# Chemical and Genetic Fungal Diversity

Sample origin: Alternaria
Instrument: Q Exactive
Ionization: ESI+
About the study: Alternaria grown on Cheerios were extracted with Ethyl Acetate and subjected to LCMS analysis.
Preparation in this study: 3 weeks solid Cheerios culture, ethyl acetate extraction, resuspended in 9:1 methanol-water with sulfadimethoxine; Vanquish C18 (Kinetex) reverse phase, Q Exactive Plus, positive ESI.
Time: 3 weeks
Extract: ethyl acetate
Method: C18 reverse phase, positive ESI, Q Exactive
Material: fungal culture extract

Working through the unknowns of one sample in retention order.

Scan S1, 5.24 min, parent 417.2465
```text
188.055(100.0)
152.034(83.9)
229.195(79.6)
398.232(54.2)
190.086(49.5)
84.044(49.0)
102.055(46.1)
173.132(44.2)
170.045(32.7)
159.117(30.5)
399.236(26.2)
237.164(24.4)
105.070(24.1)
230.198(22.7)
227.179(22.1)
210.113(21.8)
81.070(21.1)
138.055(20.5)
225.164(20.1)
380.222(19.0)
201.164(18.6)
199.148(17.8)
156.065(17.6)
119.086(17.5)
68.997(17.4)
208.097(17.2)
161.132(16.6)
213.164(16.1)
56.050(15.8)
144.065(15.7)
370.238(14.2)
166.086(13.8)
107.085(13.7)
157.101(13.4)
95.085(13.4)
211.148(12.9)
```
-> Best ion formula, uncertain: C24H34NO5+. What was isolated is the M+1 isotope of that ion.

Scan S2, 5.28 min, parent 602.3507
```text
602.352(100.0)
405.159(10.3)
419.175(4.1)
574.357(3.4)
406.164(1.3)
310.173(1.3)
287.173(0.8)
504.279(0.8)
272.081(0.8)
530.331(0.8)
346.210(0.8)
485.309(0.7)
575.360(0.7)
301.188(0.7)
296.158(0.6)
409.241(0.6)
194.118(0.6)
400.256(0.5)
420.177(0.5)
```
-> The ion is C29H49N5NaO7+.

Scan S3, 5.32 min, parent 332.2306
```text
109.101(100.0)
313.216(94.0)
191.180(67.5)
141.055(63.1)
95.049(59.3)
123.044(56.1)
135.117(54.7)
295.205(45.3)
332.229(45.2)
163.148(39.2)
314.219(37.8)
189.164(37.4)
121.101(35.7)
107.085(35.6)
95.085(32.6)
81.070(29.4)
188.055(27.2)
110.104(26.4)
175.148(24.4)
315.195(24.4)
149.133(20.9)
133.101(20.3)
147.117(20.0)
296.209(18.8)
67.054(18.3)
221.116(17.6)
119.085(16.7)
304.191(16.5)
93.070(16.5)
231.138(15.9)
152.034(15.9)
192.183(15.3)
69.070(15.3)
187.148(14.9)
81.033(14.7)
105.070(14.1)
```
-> Small ions: 163.148 C12H19+, 149.133 C11H17+, 147.117 C11H15+, 135.117 C10H15+, 133.101 C10H13+, 123.044 C7H7O2+, 121.101 C9H13+, 119.085 C9H11+, 109.101 C8H13+, 107.085 C8H11+, 105.070 C8H9+, 95.085 C7H11+, 95.049 C6H7O+, 93.070 C7H9+, 81.070 C6H9+, 81.033 C5H5O+, 69.070 C5H9+, 67.054 C5H7+.

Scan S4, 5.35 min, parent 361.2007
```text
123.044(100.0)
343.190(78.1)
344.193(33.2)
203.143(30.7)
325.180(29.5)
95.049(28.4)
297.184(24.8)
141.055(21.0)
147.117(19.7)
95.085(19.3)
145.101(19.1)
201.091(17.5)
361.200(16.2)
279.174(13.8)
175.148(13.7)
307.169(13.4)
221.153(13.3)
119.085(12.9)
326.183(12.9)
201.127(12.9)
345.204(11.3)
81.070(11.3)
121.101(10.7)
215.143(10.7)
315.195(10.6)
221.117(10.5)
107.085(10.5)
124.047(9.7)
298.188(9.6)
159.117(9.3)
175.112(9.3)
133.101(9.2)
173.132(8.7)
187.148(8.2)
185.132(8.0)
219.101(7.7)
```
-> Likely formula C21H28O5 ([M+H]+, ion C21H29O5+). Class: Prenol lipids.
Annotated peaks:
- 361.200 C21H29O5+ (precursor)
- 343.190 C21H27O4+ (H2O lost)
- 325.180 C21H25O3+ (2 H2O lost)
- 315.195 C20H27O3+ (CH2O2 lost)
- 307.169 C21H23O2+ (3 H2O lost)
- 297.184 C20H25O2+ (CH2O2 + H2O lost)
- 279.174 C20H23O+ (CH6O4 lost)
- 221.153 C14H21O2+
- 221.117 C13H17O3+
- 219.101 C13H15O3+
- 215.143 C15H19O+
- 203.143 C14H19O+
- 201.127 C14H17O+
- 201.091 C13H13O2+
- 187.148 C14H19+
- 185.132 C14H17+
- 175.148 C13H19+
- 175.112 C12H15O+
- 173.132 C13H17+
- 159.117 C12H15+
- 147.117 C11H15+
- 145.101 C11H13+
- 141.055 C7H9O3+
- 133.101 C10H13+
- 123.044 C7H7O2+
- 121.101 C9H13+
- 119.085 C9H11+
- 107.085 C8H11+
- 95.085 C7H11+
- 95.049 C6H7O+
- 81.070 C6H9+

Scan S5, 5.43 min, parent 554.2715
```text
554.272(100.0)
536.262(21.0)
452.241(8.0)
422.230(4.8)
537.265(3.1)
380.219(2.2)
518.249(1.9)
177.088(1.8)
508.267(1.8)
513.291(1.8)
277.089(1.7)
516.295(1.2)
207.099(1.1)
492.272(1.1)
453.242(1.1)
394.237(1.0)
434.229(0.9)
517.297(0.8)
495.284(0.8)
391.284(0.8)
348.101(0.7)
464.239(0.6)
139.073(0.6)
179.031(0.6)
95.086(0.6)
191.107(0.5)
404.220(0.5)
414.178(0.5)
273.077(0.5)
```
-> Likely formula C29H41NO8 ([M+Na]+, ion C29H41NNaO8+).
Annotated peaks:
- 554.272 C29H41NNaO8+ (precursor)
- 536.262 C29H39NNaO7+ (H2O lost)
- 508.267 C28H39NNaO6+ (CH2O2 lost)
- 492.272 C28H39NNaO5+ (CH2O3 lost)
- 452.241 C25H35NNaO5+
- 434.229 C25H33NNaO4+
- 422.230 C24H33NNaO4+
- 380.219 C22H31NNaO3+
- 277.089 C9H18NaO8+
- 207.099 C10H16NaO3+
- 177.088 C9H14NaO2+

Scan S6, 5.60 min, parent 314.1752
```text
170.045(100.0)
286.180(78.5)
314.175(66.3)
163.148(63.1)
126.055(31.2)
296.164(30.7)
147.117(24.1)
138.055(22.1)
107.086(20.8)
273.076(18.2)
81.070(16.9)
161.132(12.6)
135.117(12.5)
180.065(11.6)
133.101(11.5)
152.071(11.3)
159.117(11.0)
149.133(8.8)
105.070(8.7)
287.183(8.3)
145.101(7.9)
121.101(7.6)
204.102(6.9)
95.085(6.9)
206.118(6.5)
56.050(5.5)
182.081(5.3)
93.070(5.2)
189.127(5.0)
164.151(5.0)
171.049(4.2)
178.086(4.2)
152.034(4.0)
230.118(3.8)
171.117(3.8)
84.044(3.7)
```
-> The ion is C19H24NO3+.
Annotated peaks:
- 314.175 C19H24NO3+ (precursor)
- 296.164 C19H22NO2+ (H2O lost)
- 286.180 C18H24NO2+ (CO lost)
- 206.118 C12H16NO2+
- 204.102 C12H14NO2+
- 189.127 C13H17O+
- 182.081 C9H12NO3+
- 180.065 C9H10NO3+
- 178.086 C10H12NO2+
- 163.148 C12H19+
- 161.132 C12H17+
- 159.117 C12H15+
- 152.071 C8H10NO2+
- 149.133 C11H17+
- 147.117 C11H15+
- 145.101 C11H13+
- 138.055 C7H8NO2+
- 135.117 C10H15+
- 133.101 C10H13+
- 126.055 C6H8NO2+
- 121.101 C9H13+
- 107.086 C8H11+
- 105.070 C8H9+
- 95.085 C7H11+
- 93.070 C7H9+
- 81.070 C6H9+
- 56.050 C3H6N+

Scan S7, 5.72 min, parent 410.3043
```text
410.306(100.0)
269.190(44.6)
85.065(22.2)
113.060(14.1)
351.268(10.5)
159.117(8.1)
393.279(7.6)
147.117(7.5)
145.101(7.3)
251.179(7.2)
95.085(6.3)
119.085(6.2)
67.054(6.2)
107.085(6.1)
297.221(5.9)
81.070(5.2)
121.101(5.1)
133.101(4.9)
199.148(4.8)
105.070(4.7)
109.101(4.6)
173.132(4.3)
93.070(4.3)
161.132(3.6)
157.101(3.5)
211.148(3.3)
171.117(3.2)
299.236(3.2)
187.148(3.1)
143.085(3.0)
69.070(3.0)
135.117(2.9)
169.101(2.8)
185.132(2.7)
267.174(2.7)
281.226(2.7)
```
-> Best ion formula, uncertain: C27H40NO2+.
Annotated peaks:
- 410.306 C27H40NO2+ (precursor)
- 393.279 C27H37O2+ (NH3 lost)
- 351.268 C25H35O+ (C2H5NO lost)
- 299.236 C21H31O+
- 297.221 C21H29O+
- 281.226 C21H29+
- 269.190 C19H25O+
- 267.174 C19H23O+
- 251.179 C19H23+
- 211.148 C16H19+
- 199.148 C15H19+
- 187.148 C14H19+
- 185.132 C14H17+
- 173.132 C13H17+
- 171.117 C13H15+
- 169.101 C13H13+
- 161.132 C12H17+
- 159.117 C12H15+
- 157.101 C12H13+
- 147.117 C11H15+
- 145.101 C11H13+
- 143.085 C11H11+
- 135.117 C10H15+
- 133.101 C10H13+
- 121.101 C9H13+
- 119.085 C9H11+
- 113.060 C6H9O2+
- 109.101 C8H13+
- 107.085 C8H11+
- 105.070 C8H9+
- 95.085 C7H11+
- 93.070 C7H9+
- 85.065 C5H9O+
- 81.070 C6H9+
- 69.070 C5H9+
- 67.054 C5H7+

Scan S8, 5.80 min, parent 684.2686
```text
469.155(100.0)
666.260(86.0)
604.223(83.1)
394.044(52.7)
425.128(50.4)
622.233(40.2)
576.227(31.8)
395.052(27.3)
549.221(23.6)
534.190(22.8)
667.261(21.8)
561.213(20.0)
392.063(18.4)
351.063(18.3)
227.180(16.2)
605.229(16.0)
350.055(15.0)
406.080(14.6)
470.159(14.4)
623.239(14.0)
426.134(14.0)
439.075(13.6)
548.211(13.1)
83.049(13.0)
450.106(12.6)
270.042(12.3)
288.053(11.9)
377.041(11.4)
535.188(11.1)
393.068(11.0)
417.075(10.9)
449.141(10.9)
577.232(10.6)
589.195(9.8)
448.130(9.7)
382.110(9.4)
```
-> Precursor loses H2O to 666.260. Small ions: 83.049 C5H7O+.

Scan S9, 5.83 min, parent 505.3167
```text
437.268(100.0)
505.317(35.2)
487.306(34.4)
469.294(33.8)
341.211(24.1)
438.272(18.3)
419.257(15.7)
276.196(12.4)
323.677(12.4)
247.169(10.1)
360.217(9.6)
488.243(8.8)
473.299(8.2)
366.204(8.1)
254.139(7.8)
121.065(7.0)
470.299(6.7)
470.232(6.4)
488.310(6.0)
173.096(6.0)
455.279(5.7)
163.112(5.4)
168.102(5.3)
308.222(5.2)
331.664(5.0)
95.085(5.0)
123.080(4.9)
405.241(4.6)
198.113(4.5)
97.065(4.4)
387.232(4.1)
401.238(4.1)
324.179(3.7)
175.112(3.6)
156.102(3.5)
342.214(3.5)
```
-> Likely formula C29H44O7 ([M+H]+, ion C29H45O7+).
Annotated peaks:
- 505.317 C29H45O7+ (precursor)
- 487.306 C29H43O6+ (H2O lost)
- 469.294 C29H41O5+ (2 H2O lost)
- 455.279 C28H39O5+ (CH6O2 lost)
- 437.268 C28H37O4+ (CH8O3 lost)
- 419.257 C28H35O3+ (CH10O4 lost)
- 405.241 C27H33O3+
- 387.232 C27H31O2+
- 341.211 C22H29O3+
- 247.169 C16H23O2+
- 173.096 C12H13O+
- 163.112 C11H15O+
- 123.080 C8H11O+
- 121.065 C8H9O+
- 97.065 C6H9O+
- 95.085 C7H11+

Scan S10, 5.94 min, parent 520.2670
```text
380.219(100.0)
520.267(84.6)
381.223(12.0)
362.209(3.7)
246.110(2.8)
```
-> Likely formula C29H39NO6 ([M+Na]+, ion C29H39NNaO6+).
Annotated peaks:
- 520.267 C29H39NNaO6+ (precursor)
- 380.219 C22H31NNaO3+

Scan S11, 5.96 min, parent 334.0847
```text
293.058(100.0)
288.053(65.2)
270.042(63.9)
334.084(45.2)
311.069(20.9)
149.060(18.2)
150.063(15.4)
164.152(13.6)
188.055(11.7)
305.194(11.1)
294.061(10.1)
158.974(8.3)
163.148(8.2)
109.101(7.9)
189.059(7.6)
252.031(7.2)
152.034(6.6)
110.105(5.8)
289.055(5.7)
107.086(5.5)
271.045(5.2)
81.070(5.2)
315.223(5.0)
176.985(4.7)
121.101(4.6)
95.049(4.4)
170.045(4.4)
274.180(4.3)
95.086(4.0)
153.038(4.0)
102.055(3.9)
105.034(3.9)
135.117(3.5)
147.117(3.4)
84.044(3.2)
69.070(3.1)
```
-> Small ions: 109.101 C8H13+, 107.086 C8H11+, 81.070 C6H9+.

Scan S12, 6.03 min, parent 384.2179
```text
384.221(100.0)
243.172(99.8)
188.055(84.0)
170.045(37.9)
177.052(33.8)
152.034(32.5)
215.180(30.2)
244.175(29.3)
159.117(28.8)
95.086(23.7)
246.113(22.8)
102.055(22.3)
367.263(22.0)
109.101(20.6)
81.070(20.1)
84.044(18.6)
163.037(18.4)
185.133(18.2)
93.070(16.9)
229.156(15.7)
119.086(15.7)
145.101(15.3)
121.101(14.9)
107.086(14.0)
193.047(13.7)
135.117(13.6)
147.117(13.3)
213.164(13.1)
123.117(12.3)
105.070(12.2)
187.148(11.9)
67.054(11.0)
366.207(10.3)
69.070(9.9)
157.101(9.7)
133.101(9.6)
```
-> Precursor loses H2O to 366.207. Small ions: 170.045 C7H8NO4+, 159.117 C12H15+, 157.101 C12H13+, 147.117 C11H15+, 145.101 C11H13+, 135.117 C10H15+, 133.101 C10H13+, 123.117 C9H15+, 121.101 C9H13+, 119.086 C9H11+, 109.101 C8H13+, 107.086 C8H11+, 105.070 C8H9+, 102.055 C4H8NO2+, 95.086 C7H11+, 93.070 C7H9+, 84.044 C4H6NO+, 81.070 C6H9+, 69.070 C5H9+, 67.054 C5H7+. Commonly read as 84.044 (glutamate or glutamine fragment), though other structures fit.

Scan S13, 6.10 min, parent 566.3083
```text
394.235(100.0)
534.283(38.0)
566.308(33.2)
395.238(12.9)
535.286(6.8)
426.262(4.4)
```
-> Precursor loses CH4O to 534.283. Ranked ion formulas (unconfirmed): C31H45NNaO7+ (score 0.51, explains 86%). If right, neutral C31H45NO7, [M+Na]+. Assuming C31H45NNaO7+: peaks explained: 534.283 C30H41NNaO6+, 426.262 C24H37NNaO4+, 394.235 C23H33NNaO3+.

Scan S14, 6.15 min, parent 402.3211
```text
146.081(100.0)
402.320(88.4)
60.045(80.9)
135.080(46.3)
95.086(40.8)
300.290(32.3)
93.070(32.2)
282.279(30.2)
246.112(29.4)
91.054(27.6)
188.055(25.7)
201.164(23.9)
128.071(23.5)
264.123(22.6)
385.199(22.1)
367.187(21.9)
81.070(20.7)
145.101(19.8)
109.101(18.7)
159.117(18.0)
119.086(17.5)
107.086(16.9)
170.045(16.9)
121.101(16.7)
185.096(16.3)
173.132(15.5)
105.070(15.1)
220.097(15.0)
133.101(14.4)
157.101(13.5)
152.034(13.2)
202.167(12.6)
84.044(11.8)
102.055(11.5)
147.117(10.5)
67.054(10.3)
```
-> Likely formula C22H43NO5 ([M+H]+, ion C22H44NO5+). A better scan would help confirm this.
Candidates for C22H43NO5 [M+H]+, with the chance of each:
- [(2R,3S,4R)-2-acetamido-3,4-dihydroxyoctadecyl] acetate, CCCCCCCCCCCCCCC(O)C(O)C(COC(C)=O)NC(C)=O, p=0.13
- CCCCCCCCCCCCCCC(O)C(O)C(CO)N(C(C)=O)C(C)=O, p=0.11
- CCCCCCCCCCCCCCC(OC(C)=O)C(O)C(CO)NC(C)=O, p=0.09
- CCCCCCCCCCCCCCC(O)C(OC(C)=O)C(CO)NC(C)=O, p=0.04
- other, p=0.63
Annotated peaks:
- 402.320 C22H44NO5+ (precursor)
- 300.290 C18H38NO2+
- 282.279 C18H36NO+
- 201.164 C15H21+
- 185.096 C13H13O+
- 173.132 C13H17+
- 159.117 C12H15+
- 157.101 C12H13+
- 147.117 C11H15+
- 146.081 C6H12NO3+
- 145.101 C11H13+
- 135.080 C9H11O+
- 133.101 C10H13+
- 128.071 C6H10NO2+
- 121.101 C9H13+
- 119.086 C9H11+
- 109.101 C8H13+
- 107.086 C8H11+
- 105.070 C8H9+
- 102.055 C4H8NO2+
- 95.086 C7H11+
- 93.070 C7H9+
- 91.054 C7H7+
- 84.044 C4H6NO+
- 81.070 C6H9+
- 67.054 C5H7+
- 60.045 C2H6NO+

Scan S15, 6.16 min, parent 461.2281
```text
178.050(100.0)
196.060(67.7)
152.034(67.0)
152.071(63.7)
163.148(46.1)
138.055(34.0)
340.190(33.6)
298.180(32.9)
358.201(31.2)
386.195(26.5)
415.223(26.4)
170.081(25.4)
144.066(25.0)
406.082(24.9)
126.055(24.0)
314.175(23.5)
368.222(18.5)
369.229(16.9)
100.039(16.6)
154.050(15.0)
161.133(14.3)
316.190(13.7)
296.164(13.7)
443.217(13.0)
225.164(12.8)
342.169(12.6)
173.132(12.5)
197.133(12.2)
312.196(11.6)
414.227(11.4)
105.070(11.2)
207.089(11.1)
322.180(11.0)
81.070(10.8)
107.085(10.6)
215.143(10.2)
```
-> Best ion formula, uncertain: C24H33N2O7+.
Annotated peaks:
- 443.217 C24H31N2O6+ (H2O lost)
- 415.223 C23H31N2O5+ (CH2O2 lost)
- 369.229 C23H31NO3+•
- 368.222 C23H30NO3+ (CH3NO4 lost)
- 358.201 C21H28NO4+
- 342.169 C20H24NO4+
- 340.190 C21H26NO3+
- 322.180 C21H24NO2+
- 316.190 C19H26NO3+
- 314.175 C19H24NO3+
- 312.196 C20H26NO2+
- 298.180 C19H24NO2+
- 296.164 C19H22NO2+
- 225.164 C17H21+
- 215.143 C15H19O+
- 207.089 C11H13NO3+•
- 197.133 C15H17+
- 196.060 C9H10NO4+
- 178.050 C9H8NO3+
- 173.132 C13H17+
- 170.081 C8H12NO3+
- 163.148 C12H19+
- 161.133 C12H17+
- 154.050 C7H8NO3+
- 152.071 C8H10NO2+
- 152.034 C7H6NO3+
- 144.066 C6H10NO3+
- 138.055 C7H8NO2+
- 126.055 C6H8NO2+
- 107.085 C8H11+
- 105.070 C8H9+
- 100.039 C4H6NO2+
- 81.070 C6H9+

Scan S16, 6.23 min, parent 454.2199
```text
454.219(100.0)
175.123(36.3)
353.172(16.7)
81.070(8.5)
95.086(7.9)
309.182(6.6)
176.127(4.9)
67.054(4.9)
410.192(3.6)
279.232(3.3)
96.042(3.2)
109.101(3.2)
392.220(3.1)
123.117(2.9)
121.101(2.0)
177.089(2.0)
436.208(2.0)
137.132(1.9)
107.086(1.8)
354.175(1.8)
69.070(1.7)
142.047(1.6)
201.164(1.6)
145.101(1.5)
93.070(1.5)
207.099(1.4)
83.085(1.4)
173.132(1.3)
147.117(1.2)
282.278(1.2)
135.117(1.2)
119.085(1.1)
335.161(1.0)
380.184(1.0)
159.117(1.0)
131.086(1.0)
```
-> Likely formula C24H33NO6 ([M+Na]+, ion C24H33NNaO6+).
